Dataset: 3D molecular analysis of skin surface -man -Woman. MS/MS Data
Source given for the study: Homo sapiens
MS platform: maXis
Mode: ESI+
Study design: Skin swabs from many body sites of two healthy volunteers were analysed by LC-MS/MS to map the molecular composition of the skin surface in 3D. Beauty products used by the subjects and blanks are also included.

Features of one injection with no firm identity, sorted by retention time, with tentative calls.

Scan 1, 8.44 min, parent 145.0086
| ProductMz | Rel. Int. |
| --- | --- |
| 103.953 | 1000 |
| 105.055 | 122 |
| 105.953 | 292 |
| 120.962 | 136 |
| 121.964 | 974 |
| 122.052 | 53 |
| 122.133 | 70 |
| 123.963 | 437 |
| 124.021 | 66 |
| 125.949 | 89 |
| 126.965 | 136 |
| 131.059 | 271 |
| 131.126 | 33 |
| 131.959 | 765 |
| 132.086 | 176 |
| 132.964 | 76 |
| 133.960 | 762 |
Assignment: Reads as inorganic or metal-containing ion. Estimated probability 0.80.

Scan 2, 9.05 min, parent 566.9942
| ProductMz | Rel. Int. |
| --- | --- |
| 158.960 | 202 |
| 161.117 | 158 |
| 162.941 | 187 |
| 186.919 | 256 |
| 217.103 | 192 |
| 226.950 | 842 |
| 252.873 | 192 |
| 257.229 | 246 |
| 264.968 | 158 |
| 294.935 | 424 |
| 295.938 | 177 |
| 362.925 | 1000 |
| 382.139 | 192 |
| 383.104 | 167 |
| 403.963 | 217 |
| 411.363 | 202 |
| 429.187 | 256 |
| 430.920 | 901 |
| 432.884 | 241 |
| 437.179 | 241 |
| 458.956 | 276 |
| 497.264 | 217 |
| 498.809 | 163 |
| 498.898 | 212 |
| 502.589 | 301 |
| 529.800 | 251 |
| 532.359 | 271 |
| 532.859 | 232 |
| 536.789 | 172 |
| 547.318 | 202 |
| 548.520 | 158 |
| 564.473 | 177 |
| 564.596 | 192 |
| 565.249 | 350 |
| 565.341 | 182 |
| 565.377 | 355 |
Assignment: Reads as inorganic or metal-containing ion. Estimated probability 0.65.

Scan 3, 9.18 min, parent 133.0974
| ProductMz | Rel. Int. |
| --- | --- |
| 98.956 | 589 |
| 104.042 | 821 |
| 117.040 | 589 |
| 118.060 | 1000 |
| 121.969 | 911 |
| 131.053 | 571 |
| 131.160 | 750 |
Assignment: Ion formula probably C5H13N2O2+.

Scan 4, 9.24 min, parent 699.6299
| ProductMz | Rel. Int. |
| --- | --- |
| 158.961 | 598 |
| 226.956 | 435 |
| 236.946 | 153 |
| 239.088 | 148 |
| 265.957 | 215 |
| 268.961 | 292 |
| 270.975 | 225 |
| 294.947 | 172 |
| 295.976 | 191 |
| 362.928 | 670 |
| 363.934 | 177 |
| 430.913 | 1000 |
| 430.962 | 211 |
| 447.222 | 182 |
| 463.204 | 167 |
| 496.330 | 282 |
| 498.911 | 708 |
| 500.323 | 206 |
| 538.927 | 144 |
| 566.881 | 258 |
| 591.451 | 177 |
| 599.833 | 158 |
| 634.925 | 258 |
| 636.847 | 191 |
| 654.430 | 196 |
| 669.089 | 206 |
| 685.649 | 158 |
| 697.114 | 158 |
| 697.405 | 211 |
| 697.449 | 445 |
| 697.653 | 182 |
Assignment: Reads as inorganic or metal-containing ion. Estimated probability 0.65.

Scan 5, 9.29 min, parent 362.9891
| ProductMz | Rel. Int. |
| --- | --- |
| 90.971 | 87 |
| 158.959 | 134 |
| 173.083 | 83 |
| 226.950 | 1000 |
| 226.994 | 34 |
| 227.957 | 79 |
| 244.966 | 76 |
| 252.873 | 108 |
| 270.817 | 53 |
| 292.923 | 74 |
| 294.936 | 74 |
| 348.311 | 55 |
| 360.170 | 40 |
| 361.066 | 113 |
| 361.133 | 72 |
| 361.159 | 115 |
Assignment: Reads as inorganic or metal-containing ion. Estimated probability 0.65.

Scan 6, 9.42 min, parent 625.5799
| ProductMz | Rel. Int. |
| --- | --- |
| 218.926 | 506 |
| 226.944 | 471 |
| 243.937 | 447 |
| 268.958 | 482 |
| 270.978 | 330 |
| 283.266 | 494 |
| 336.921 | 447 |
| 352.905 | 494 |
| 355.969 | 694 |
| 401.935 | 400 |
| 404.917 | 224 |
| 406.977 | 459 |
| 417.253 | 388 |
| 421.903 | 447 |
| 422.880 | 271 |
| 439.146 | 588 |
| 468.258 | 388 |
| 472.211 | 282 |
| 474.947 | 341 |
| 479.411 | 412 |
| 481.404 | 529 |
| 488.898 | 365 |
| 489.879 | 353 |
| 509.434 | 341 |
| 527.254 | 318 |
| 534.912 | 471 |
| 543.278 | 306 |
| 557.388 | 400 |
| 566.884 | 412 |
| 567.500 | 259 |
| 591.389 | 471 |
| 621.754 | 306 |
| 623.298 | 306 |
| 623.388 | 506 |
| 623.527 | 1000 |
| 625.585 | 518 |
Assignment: Reads as inorganic or metal-containing ion. Estimated probability 0.65.

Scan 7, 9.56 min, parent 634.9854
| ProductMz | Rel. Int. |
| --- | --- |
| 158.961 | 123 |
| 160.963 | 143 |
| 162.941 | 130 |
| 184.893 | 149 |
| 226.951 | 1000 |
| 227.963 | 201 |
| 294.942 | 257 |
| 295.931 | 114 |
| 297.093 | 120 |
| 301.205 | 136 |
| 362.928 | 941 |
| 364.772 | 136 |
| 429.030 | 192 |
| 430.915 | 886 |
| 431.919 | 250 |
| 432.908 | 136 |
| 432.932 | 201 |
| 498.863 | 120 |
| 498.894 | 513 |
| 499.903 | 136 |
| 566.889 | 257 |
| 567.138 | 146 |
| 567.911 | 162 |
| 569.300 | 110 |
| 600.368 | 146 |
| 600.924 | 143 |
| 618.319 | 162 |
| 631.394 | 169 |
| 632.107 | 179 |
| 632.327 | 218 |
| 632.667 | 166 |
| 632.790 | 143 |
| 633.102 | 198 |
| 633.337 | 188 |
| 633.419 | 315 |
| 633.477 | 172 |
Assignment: Reads as inorganic or metal-containing ion. Estimated probability 0.65.

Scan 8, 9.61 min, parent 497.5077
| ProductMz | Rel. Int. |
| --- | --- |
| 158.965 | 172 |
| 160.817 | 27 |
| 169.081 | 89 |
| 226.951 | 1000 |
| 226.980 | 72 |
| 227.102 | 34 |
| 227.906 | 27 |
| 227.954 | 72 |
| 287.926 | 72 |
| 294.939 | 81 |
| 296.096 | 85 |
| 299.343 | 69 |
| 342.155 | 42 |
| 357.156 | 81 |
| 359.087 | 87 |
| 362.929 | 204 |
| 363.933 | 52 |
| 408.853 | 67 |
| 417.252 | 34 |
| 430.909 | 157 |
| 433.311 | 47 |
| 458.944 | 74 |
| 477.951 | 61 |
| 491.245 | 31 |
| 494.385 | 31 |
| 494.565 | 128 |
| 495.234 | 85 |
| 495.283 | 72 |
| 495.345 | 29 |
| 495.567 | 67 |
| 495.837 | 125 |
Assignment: Reads as inorganic or metal-containing ion. Estimated probability 0.65.

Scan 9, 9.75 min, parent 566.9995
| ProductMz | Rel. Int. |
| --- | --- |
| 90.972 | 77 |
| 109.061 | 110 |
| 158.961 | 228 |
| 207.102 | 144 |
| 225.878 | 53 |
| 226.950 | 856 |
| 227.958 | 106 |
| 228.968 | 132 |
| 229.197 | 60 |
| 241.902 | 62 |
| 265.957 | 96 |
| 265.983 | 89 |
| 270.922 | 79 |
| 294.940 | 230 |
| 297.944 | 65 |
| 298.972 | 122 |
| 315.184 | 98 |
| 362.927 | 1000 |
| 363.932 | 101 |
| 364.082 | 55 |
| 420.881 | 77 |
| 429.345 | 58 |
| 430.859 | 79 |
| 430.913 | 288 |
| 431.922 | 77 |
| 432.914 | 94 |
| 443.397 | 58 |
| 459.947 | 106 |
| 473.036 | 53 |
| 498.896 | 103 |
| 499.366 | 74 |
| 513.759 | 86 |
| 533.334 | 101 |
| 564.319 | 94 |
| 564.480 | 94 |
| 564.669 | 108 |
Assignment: Reads as inorganic or metal-containing ion. Estimated probability 0.65.

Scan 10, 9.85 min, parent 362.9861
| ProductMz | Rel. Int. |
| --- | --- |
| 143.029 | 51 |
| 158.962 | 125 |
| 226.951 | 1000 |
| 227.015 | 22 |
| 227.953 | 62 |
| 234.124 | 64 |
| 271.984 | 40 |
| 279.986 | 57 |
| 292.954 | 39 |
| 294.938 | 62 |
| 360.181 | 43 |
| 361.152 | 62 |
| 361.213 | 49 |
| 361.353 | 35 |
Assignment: Reads as inorganic or metal-containing ion. Estimated probability 0.80.

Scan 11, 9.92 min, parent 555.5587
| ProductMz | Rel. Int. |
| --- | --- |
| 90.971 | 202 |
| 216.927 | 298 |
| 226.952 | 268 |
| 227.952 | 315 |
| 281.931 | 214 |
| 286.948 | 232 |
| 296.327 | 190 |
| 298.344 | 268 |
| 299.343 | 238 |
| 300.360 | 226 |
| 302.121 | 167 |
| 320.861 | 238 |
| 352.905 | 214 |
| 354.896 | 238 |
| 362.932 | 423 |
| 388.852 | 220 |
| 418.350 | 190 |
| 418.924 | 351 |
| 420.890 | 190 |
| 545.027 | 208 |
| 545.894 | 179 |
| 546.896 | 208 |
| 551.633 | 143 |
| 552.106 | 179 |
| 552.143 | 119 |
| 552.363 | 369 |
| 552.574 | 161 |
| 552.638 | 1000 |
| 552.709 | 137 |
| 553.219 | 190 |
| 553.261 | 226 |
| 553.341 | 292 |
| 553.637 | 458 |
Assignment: Reads as inorganic or metal-containing ion. Estimated probability 0.65.

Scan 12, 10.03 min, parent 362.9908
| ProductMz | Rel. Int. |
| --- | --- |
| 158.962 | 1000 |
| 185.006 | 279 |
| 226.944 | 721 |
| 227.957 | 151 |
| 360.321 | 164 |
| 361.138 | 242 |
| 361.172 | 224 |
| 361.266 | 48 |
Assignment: Reads as inorganic or metal-containing ion. A better scan would help confirm this. Estimated probability 0.74.

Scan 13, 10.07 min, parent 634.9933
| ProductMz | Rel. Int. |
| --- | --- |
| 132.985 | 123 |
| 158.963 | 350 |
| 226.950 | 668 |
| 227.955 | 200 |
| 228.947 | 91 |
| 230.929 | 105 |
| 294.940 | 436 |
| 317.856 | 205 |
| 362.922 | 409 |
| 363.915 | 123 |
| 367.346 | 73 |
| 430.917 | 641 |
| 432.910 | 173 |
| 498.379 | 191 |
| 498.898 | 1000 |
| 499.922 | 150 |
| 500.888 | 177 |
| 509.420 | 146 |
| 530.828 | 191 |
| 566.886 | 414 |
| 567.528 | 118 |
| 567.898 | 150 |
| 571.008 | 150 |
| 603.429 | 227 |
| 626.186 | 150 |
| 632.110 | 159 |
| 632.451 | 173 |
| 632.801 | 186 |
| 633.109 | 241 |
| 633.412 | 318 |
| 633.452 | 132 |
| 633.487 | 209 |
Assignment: Reads as inorganic or metal-containing ion. Estimated probability 0.65.

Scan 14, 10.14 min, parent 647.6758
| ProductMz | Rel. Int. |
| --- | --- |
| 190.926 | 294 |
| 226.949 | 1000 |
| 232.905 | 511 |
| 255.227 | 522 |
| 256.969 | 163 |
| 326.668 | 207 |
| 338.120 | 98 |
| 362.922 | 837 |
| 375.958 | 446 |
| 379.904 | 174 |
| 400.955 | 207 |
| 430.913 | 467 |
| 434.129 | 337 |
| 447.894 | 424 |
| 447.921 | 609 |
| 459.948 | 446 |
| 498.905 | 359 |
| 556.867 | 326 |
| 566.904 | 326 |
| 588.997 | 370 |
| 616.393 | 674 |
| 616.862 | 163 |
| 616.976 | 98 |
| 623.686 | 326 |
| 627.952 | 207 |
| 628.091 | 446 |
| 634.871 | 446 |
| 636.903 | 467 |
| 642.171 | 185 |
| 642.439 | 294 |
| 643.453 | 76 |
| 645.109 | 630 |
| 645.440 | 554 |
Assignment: Reads as inorganic or metal-containing ion. Estimated probability 0.65.

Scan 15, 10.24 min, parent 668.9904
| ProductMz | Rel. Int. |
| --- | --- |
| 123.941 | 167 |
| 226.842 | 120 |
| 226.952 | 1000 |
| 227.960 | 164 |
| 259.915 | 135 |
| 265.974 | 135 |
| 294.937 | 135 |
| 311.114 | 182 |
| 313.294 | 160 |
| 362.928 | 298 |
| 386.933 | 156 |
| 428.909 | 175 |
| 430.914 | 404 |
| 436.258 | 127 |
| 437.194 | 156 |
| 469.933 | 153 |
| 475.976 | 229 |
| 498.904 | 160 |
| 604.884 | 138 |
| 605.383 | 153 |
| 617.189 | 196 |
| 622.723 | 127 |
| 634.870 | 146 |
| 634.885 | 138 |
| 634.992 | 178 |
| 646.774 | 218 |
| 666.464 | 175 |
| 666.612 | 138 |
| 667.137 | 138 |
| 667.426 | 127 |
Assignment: Reads as inorganic or metal-containing ion. Estimated probability 0.65.
